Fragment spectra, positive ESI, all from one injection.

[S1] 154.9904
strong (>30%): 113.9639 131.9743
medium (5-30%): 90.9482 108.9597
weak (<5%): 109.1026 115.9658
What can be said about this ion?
Likely inorganic or metal-containing ion. It comes off at 4.7 min.

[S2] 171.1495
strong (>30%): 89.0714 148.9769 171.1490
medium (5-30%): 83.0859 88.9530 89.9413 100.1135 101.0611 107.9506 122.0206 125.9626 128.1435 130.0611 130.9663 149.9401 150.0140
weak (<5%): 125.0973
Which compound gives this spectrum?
Mass differences fit HNCO to 128.1435. Fragments: 89.0714 C3H9N2O+, 83.0859 C6H11+. Ion C9H19N2O+, likely [M+H]+ of C9H18N2O; structure open. It comes off at 4.6 min.

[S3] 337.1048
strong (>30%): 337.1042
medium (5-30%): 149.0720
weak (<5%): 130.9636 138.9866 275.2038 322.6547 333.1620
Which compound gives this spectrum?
Composition C18H18NaO5+; not identified further. Another ion of the same compound would help confirm this. It comes off at 4.6 min.

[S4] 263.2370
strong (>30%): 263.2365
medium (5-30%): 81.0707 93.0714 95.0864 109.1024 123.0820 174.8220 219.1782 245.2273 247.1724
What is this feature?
Mass differences fit H2O to 245.2273. Peaks explained: 245.2273 C18H29+, 109.1024 C8H13+. Ion C18H31O+, likely [M+H]+ of C18H30O; structure open. It comes off at 4.6 min.

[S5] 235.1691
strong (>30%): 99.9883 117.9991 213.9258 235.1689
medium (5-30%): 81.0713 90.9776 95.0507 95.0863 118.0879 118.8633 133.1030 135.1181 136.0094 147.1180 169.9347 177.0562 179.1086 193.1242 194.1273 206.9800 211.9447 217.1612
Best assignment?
Composition C15H23O2+; not identified further. A better scan would help confirm this. It comes off at 4.6 min.

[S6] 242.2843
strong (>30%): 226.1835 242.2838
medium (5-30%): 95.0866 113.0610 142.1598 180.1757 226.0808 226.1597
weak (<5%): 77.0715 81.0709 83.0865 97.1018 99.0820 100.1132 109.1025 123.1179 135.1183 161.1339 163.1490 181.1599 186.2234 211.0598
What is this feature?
Best ion formula, uncertain: C16H36N+. It comes off at 4.6 min.

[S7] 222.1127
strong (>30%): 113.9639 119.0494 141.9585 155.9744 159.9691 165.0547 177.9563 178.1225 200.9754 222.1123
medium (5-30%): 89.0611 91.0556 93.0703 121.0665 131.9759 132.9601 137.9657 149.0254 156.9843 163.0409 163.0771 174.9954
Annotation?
Mass differences fit CO2 to 178.1225, C5H7NO3 to 93.0703. Composition C12H16NO3+; not identified further. A better scan would help confirm this. Some main peaks are unassigned, so the spectrum may be mixed. It comes off at 4.6 min.

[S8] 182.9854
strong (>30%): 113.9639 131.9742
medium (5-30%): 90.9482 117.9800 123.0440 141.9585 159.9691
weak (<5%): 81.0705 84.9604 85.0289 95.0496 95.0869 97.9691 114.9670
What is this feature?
Likely inorganic or metal-containing ion. It comes off at 4.6 min.

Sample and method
Listed for the study as a whole: Homo sapiens, environmental samples
Instrument: Orbitrap (Q-Exactive)
Preparation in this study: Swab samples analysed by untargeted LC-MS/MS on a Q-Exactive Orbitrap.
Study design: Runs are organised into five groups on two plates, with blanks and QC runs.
Sample metadata: material: swab
